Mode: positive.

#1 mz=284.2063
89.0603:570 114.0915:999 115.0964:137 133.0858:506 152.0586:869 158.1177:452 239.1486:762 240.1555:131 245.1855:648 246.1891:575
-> Losses from the precursor: C2H7N to 239.1486. Ion formula probably C12H30NO6+. A better scan would help confirm this. It comes off at 1.0 min.

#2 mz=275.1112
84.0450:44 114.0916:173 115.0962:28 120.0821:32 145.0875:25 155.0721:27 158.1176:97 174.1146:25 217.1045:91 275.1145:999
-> Reads as inorganic or metal-containing ion. A better scan would help confirm this. Estimated probability 0.78. It comes off at 1.1 min.

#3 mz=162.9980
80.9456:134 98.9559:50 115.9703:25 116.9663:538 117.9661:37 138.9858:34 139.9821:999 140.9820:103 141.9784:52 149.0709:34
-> Reads as inorganic or metal-containing ion. Estimated probability 0.80. It comes off at 0.9 min.

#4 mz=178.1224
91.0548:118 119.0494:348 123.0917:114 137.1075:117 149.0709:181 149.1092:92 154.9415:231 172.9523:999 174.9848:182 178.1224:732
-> Losses from the precursor: C3H9N to 119.0494. Fragment formulas: 119.0494 C8H7O+, 91.0548 C7H7+. Ion formula probably C11H16NO+. Some main peaks are unassigned, so the spectrum may be mixed. It comes off at 1.1 min.

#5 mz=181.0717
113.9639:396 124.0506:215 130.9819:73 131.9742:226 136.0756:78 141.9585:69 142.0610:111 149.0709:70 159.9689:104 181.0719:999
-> Assigned ions: 142.0610 C5H8N3O2+, 124.0506 C5H6N3O+. Ion formula C7H9N4O2+; adduct and structure open. It comes off at 1.0 min.

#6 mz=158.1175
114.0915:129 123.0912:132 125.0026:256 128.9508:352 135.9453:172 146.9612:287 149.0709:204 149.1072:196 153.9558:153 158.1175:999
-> Ion formula probably C8H16NO2+. This ion alone may not settle the call. Some main peaks are unassigned, so the spectrum may be mixed. It comes off at 1.1 min.

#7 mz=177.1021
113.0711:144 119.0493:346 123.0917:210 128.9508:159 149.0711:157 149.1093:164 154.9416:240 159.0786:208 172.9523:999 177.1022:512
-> Losses from the precursor: C2H4 to 149.0711. C10H13N2O+; most likely C10H12N2O as [M+H]+. No structure assigned. Some main peaks are unassigned, so the spectrum may be mixed. It comes off at 1.0 min.

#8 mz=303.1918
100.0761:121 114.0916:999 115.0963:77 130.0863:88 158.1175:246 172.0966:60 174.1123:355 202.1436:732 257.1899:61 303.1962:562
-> Ranked ion formulas (unconfirmed): C14H27N2O5+ 0.86. If right, neutral C14H26N2O5, [M+H]+. Under C14H27N2O5+: assigned ions: 202.1436 C10H20NO3+, 174.1123 C8H16NO3+, 158.1175 C8H16NO2+, 130.0863 C6H12NO2+, 114.0916 C6H12NO+, 100.0761 C5H10NO+. It comes off at 1.0 min.

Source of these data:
Species: Homo sapiens
Instrument: Q Exactive
Preparation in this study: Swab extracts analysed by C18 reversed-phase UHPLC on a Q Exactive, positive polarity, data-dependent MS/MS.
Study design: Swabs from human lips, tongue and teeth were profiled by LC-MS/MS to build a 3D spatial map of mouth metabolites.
Method: C18 RP-UHPLC, Q Exactive, positive mode
Material: mouth swab
Data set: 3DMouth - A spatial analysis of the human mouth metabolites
